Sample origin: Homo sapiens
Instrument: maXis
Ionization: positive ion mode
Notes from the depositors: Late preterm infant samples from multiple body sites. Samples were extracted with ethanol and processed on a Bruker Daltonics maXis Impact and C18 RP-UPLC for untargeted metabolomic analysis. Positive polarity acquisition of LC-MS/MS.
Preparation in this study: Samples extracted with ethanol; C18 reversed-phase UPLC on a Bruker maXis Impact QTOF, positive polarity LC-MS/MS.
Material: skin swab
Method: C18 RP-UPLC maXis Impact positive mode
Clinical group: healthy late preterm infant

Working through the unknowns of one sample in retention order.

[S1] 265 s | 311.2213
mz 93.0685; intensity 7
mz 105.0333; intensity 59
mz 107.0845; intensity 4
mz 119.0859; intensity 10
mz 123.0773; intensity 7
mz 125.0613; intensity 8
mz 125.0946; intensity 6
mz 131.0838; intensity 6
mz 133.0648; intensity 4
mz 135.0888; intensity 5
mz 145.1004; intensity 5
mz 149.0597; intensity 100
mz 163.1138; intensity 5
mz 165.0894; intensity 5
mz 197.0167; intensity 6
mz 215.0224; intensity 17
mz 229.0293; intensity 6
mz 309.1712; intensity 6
Composition C18H31O4+; not identified further. A better scan would help confirm this. Confidence 0.92.
Fragment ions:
- 93.0685: C7H9+
- 105.0333: C7H5O+
- 107.0845: C8H11+
- 119.0859: C9H11+
- 125.0613: C7H9O2+
- 125.0946: C8H13O+
- 133.0648: C9H9O+
- 145.1004: C11H13+
- 149.0597: C9H9O2+
- 163.1138: C11H15O+
- 165.0894: C10H13O2+

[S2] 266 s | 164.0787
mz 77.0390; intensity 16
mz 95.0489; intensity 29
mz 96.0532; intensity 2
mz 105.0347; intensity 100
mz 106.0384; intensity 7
Composition C10H11O2+; not identified further. The selected precursor is its M+1 isotope peak. Confidence 0.97.

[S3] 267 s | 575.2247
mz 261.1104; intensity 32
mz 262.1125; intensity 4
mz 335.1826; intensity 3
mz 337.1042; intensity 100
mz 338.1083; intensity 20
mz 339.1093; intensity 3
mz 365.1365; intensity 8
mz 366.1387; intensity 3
Ion formula probably C31H36NaO9+. Confidence 0.60.

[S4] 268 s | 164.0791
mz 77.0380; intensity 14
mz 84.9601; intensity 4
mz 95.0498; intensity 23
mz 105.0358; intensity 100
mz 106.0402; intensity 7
Composition C10H11O2+; not identified further. The selected precursor is its M+1 isotope peak.

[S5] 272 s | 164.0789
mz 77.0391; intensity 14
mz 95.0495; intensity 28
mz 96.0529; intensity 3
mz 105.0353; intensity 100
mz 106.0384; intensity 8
Composition C10H11O2+; not identified further. The selected precursor is its M+1 isotope peak. Confidence 0.97.

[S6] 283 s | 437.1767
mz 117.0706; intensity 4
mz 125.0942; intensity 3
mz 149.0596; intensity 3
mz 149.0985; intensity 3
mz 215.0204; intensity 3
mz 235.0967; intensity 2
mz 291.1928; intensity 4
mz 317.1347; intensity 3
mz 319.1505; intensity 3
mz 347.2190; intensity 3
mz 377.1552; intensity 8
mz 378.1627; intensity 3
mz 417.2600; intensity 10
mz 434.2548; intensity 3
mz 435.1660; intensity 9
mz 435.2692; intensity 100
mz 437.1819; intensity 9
Ion formula probably C20H30NaO9+. A better scan would help confirm this. Much of the strong signal is not assigned to this ion.

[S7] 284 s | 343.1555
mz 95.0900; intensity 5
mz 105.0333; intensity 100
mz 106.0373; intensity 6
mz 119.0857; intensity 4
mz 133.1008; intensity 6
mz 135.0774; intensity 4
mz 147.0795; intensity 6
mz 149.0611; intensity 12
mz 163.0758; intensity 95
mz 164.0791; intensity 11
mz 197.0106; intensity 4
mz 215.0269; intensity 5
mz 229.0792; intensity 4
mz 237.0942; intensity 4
Tentatively Di(propylene glycol) dibenzoate, CC(COCC(C)OC(=O)c1ccccc1)OC(=O)c1ccccc1 (C20H22O5, [M+H]+). Class: Benzene and substituted derivatives. Confidence 0.59.
Fragment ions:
- 105.0333: C7H5O+
- 119.0857: C9H11+
- 133.1008: C10H13+
- 147.0795: C10H11O+
- 149.0611: C9H9O2+
- 163.0758: C10H11O2+
- 237.0942: C16H13O2+
Ranked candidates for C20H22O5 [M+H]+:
- Di(propylene glycol) dibenzoate, CC(COCC(C)OC(=O)c1ccccc1)OC(=O)c1ccccc1: 0.59
- 2-(2-benzoyloxypropoxy)propyl benzoate, CC(COC(=O)c1ccccc1)OCC(C)OC(=O)c1ccccc1: 0.11
- 3-(3-benzoyloxypropoxy)propyl benzoate, O=C(OCCCOCCCOC(=O)c1ccccc1)c1ccccc1: 0.10
- 2-(1-benzoyloxypropan-2-yloxy)propyl benzoate, CC(COC(=O)c1ccccc1)OC(C)COC(=O)c1ccccc1: 0.09
- other: 0.11

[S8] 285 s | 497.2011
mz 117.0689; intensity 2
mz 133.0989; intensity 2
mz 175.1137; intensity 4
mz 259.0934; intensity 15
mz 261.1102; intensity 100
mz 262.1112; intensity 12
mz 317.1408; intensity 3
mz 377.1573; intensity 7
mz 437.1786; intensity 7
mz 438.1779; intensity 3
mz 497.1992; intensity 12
C22H34NaO11+; most likely C22H34O11 as [M+Na]+. No structure assigned. A better scan would help confirm this. Confidence 0.89.
Fragment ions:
- 175.1137: C12H15O+
- 259.0934: C13H16NaO4+
- 437.1786: C20H30NaO9+ loss of C2H4O2
- 497.1992: C22H34NaO11+ precursor

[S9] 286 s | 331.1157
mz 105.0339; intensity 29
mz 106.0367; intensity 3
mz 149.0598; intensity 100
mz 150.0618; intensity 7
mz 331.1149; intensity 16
C16H20NaO6+; most likely C16H20O6 as [M+Na]+. No structure assigned. Confidence 0.84.
Fragment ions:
- 105.0339: C7H5O+
- 149.0598: C9H9O2+
- 331.1149: C16H20NaO6+ precursor
Ranked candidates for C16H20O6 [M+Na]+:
- 2-[2-(2-prop-2-enoyloxyethoxy)ethoxy]ethyl benzoate, C=CC(=O)OCCOCCOCCOC(=O)c1ccccc1: 0.09
- CCOC(=O)CC1(C2(c3ccccc3)OCCO2)OCCO1: 0.08
- other: 0.83

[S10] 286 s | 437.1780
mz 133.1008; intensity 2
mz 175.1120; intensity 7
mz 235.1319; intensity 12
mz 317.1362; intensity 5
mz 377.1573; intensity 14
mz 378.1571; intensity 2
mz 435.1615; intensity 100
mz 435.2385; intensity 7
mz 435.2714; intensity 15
C20H30NaO9+; most likely C20H30O9 as [M+Na]+. No structure assigned.

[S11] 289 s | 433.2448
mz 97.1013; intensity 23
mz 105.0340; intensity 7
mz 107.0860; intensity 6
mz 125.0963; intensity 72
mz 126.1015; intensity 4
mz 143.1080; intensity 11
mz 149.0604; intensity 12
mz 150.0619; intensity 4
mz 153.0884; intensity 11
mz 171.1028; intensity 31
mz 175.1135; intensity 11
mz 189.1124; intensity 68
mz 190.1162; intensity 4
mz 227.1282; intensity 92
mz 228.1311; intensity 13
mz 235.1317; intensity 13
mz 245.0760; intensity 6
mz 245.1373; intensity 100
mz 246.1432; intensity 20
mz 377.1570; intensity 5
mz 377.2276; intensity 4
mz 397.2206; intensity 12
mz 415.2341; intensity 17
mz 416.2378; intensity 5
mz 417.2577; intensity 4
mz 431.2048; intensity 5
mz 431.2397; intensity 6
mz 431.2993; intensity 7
Likely magnesium adduct ion: MgC18H39N3O5S+. Confidence 0.54.

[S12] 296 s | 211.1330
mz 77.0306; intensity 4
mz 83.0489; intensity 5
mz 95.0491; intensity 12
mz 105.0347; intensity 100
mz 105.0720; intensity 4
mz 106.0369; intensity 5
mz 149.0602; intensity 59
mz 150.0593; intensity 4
C12H19O3+; most likely C12H18O3 as [M+H]+. No structure assigned. Confidence 0.84.
Fragment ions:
- 83.0489: C5H7O+
- 95.0491: C6H7O+
- 105.0347: C7H5O+
- 149.0602: C9H9O2+ loss of C3H10O

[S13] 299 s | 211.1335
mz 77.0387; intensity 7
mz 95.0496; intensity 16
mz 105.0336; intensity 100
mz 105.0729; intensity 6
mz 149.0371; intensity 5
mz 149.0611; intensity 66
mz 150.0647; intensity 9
C12H19O3+; most likely C12H18O3 as [M+H]+. No structure assigned. A better scan would help confirm this. Confidence 0.79.
Fragment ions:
- 77.0387: C6H5+
- 95.0496: C6H7O+
- 105.0336: C7H5O+
- 149.0611: C9H9O2+ loss of C3H10O

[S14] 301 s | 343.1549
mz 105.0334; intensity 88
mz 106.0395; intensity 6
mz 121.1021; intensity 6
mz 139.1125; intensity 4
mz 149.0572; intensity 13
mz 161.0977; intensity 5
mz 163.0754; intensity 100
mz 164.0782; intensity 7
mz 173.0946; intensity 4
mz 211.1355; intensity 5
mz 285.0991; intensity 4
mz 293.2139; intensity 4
Tentatively Di(propylene glycol) dibenzoate, CC(COCC(C)OC(=O)c1ccccc1)OC(=O)c1ccccc1 (C20H22O5, [M+H]+). Class: Benzene and substituted derivatives. Confidence 0.60.
Fragment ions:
- 105.0334: C7H5O+
- 121.1021: C9H13+
- 139.1125: C9H15O+
- 161.0977: C11H13O+
- 163.0754: C10H11O2+
- 173.0946: C12H13O+
- 211.1355: C12H19O3+
Ranked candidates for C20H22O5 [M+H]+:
- Di(propylene glycol) dibenzoate, CC(COCC(C)OC(=O)c1ccccc1)OC(=O)c1ccccc1: 0.60
- 2-(2-benzoyloxypropoxy)propyl benzoate, CC(COC(=O)c1ccccc1)OCC(C)OC(=O)c1ccccc1: 0.11
- 3-(3-benzoyloxypropoxy)propyl benzoate, O=C(OCCCOCCCOC(=O)c1ccccc1)c1ccccc1: 0.10
- 2-(1-benzoyloxypropan-2-yloxy)propyl benzoate, CC(COC(=O)c1ccccc1)OC(C)COC(=O)c1ccccc1: 0.09
- other: 0.10

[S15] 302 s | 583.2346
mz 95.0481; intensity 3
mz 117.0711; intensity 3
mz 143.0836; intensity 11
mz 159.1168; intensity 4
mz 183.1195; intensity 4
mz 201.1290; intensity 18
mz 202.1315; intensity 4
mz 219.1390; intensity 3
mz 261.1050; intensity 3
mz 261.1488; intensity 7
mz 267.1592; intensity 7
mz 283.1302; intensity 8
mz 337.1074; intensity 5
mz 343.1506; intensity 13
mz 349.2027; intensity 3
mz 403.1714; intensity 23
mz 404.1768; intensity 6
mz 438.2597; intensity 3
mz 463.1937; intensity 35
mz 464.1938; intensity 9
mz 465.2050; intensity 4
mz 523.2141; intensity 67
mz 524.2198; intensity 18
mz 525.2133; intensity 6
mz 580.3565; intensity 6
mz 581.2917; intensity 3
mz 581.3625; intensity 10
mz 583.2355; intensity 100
Ion formula probably C26H40NaO13+. Confidence 0.58.
Fragment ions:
- 117.0711: C9H9+
- 159.1168: C12H15+
- 201.1290: C14H17O+
- 219.1390: C14H19O2+
- 337.1074: C11H22NaO10+
- 343.1506: C18H24NaO5+
- 403.1714: C20H28NaO7+
- 465.2050: C22H34NaO9+
- 523.2141: C24H36NaO11+ loss of C2H4O2
- 583.2355: C26H40NaO13+ precursor

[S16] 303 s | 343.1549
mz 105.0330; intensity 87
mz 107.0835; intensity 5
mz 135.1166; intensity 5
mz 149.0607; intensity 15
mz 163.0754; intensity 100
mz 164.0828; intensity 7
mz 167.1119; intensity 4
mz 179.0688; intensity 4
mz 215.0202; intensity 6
Tentatively Di(propylene glycol) dibenzoate, CC(COCC(C)OC(=O)c1ccccc1)OC(=O)c1ccccc1 (C20H22O5, [M+H]+). Class: Benzene and substituted derivatives. Confidence 0.60.
Fragment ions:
- 105.0330: C7H5O+
- 135.1166: C10H15+
- 149.0607: C9H9O2+
- 163.0754: C10H11O2+
- 179.0688: C10H11O3+
Ranked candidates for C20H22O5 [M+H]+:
- Di(propylene glycol) dibenzoate, CC(COCC(C)OC(=O)c1ccccc1)OC(=O)c1ccccc1: 0.60
- 2-(2-benzoyloxypropoxy)propyl benzoate, CC(COC(=O)c1ccccc1)OCC(C)OC(=O)c1ccccc1: 0.11
- 3-(3-benzoyloxypropoxy)propyl benzoate, O=C(OCCCOCCCOC(=O)c1ccccc1)c1ccccc1: 0.10
- 2-(1-benzoyloxypropan-2-yloxy)propyl benzoate, CC(COC(=O)c1ccccc1)OC(C)COC(=O)c1ccccc1: 0.09
- other: 0.10

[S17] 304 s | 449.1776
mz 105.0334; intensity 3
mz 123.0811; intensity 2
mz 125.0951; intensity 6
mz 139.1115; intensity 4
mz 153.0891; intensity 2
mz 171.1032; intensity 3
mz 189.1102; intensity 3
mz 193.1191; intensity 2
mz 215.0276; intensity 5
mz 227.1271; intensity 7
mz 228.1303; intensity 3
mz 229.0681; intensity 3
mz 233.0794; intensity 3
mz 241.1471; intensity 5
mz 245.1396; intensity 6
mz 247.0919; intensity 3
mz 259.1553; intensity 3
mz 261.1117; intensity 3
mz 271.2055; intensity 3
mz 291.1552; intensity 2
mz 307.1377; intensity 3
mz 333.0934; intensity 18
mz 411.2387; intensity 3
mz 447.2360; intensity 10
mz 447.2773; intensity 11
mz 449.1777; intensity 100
Ion formula probably C21H30NaO9+. A better scan would help confirm this. Confidence 0.88.
Fragment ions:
- 105.0334: C7H5O+
- 123.0811: C8H11O+
- 153.0891: C7H14NaO2+
- 171.1032: C9H15O3+
- 193.1191: C10H18NaO2+
- 229.0681: C8H14NaO6+
- 245.1396: C12H21O5+
- 247.0919: C12H16NaO4+
- 259.1553: C13H23O5+
- 291.1552: C15H24NaO4+
- 333.0934: C15H18NaO7+
- 449.1777: C21H30NaO9+ precursor

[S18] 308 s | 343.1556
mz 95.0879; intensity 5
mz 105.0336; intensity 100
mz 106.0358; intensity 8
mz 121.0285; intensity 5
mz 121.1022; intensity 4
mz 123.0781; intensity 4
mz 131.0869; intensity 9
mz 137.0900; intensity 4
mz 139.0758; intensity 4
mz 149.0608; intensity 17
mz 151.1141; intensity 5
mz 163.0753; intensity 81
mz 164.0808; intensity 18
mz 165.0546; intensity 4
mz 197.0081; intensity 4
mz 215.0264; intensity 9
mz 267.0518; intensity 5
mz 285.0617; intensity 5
Tentatively Di(propylene glycol) dibenzoate, CC(COCC(C)OC(=O)c1ccccc1)OC(=O)c1ccccc1 (C20H22O5, [M+H]+). Class: Benzene and substituted derivatives. Confidence 0.58.
Fragment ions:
- 105.0336: C7H5O+
- 121.0285: C7H5O2+
- 131.0869: C10H11+
- 149.0608: C9H9O2+
- 163.0753: C10H11O2+
- 165.0546: C9H9O3+
Ranked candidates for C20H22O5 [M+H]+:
- Di(propylene glycol) dibenzoate, CC(COCC(C)OC(=O)c1ccccc1)OC(=O)c1ccccc1: 0.58
- 2-(2-benzoyloxypropoxy)propyl benzoate, CC(COC(=O)c1ccccc1)OCC(C)OC(=O)c1ccccc1: 0.11
- 3-(3-benzoyloxypropoxy)propyl benzoate, O=C(OCCCOCCCOC(=O)c1ccccc1)c1ccccc1: 0.10
- 2-(1-benzoyloxypropan-2-yloxy)propyl benzoate, CC(COC(=O)c1ccccc1)OC(C)COC(=O)c1ccccc1: 0.09
- other: 0.12

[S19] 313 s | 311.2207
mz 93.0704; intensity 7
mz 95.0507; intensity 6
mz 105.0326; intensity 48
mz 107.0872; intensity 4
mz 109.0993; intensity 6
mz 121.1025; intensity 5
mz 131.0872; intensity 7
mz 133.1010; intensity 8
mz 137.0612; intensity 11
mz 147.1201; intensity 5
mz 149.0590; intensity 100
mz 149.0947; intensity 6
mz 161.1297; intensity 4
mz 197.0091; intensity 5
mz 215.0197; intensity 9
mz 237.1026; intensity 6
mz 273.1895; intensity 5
C18H31O4+; most likely C18H30O4 as [M+H]+. No structure assigned. Confidence 0.76.
Fragment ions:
- 93.0704: C7H9+
- 95.0507: C6H7O+
- 105.0326: C7H5O+
- 107.0872: C8H11+
- 121.1025: C9H13+
- 131.0872: C10H11+
- 133.1010: C10H13+
- 137.0612: C8H9O2+
- 149.0590: C9H9O2+
- 149.0947: C10H13O+
